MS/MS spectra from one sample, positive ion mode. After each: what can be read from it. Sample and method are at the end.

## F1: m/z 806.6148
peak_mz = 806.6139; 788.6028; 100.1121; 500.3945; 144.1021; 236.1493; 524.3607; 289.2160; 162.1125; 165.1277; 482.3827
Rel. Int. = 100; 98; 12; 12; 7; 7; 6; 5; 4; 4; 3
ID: Mass differences fit H2O to 788.6028. By mass alone: 144.1021 C7H14NO2+, 100.1121 C6H14N+. RT 9.0 min.

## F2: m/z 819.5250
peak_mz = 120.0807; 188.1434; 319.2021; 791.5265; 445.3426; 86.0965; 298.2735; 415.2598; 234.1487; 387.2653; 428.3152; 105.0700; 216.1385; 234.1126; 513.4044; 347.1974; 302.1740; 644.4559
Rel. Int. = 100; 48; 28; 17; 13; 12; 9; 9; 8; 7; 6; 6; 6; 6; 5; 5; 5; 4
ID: Ion formula probably C47H71N4O8+. A better scan would help confirm this. Estimated probability 0.70. RT 9.1 min.
Annotated peaks: 86.0965 C5H12N+; 105.0700 C8H9+; 120.0807 C8H10N+; 188.1434 C13H18N+; 216.1385 C14H18NO+; 234.1126 C13H16NO3+; 234.1487 C14H20NO2+; 298.2735 C18H36NO2+; 302.1740 C18H24NO3+; 319.2021 C18H27N2O3+; 347.1974 C19H27N2O4+; 387.2653 C23H35N2O3+; 415.2598 C24H35N2O4+; 428.3152 C27H42NO3+; 445.3426 C27H45N2O3+; 513.4044 C32H53N2O3+

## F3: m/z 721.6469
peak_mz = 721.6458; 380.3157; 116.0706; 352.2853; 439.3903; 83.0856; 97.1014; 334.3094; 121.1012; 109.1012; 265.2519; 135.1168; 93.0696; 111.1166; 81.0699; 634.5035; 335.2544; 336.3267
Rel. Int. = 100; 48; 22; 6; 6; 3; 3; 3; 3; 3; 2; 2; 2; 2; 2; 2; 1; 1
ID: Ranked ion formulas (unconfirmed): C44H85N2O5+ (91% of fragment height). By mass alone: 121.1012 C9H13+, 116.0706 C5H10NO2+, 109.1012 C8H13+, 97.1014 C7H13+, 83.0856 C6H11+. RT 9.1 min.

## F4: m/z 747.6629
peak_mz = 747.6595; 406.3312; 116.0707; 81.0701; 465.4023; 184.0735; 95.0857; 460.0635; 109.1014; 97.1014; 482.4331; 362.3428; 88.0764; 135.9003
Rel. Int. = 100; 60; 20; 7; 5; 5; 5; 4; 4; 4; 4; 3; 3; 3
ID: By mass alone: 116.0707 C5H10NO2+, 109.1014 C8H13+, 97.1014 C7H13+, 95.0857 C7H11+, 81.0701 C6H9+. RT 9.1 min.

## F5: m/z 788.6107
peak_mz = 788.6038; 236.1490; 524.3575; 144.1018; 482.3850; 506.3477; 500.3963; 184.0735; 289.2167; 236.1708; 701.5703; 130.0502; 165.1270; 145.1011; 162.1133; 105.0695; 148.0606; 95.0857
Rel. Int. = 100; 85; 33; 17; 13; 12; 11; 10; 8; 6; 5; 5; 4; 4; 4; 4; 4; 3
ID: By mass alone: 144.1018 C7H14NO2+, 130.0502 C5H8NO3+. RT 9.1 min.

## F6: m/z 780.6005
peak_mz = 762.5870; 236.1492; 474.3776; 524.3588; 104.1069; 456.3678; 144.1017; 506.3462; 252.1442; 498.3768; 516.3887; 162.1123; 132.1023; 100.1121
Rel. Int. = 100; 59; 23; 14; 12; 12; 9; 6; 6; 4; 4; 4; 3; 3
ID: By mass alone: 144.1017 C7H14NO2+, 104.1069 C5H14NO+. RT 9.1 min.

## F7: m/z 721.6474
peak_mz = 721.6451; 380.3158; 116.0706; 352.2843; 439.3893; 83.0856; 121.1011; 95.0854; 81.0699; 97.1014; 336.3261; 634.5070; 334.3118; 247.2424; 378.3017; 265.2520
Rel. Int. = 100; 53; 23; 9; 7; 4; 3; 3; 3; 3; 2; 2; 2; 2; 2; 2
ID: Ranked ion formulas (unconfirmed): C44H85N2O5+ (88% of fragment height). By mass alone: 121.1011 C9H13+, 116.0706 C5H10NO2+, 95.0854 C7H11+, 83.0856 C6H11+, 81.0699 C6H9+. RT 9.2 min.

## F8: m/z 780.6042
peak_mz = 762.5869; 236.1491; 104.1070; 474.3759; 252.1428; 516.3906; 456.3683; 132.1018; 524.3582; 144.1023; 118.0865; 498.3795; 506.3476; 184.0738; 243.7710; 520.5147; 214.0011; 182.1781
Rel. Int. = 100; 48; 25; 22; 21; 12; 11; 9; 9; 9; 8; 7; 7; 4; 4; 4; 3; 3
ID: By mass alone: 144.1023 C7H14NO2+, 132.1018 C6H14NO2+, 118.0865 C5H12NO2+, 104.1070 C5H14NO+. RT 9.2 min.

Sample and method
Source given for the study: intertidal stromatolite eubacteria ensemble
MS platform: Q Exactive
Preparation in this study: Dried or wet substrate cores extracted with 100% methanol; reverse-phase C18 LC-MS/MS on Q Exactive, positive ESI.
Setting: Middle of pool
Material: stromatolite substrate core
Time: day 1
Core depth: middle
Extract: methanol (100%)
Method: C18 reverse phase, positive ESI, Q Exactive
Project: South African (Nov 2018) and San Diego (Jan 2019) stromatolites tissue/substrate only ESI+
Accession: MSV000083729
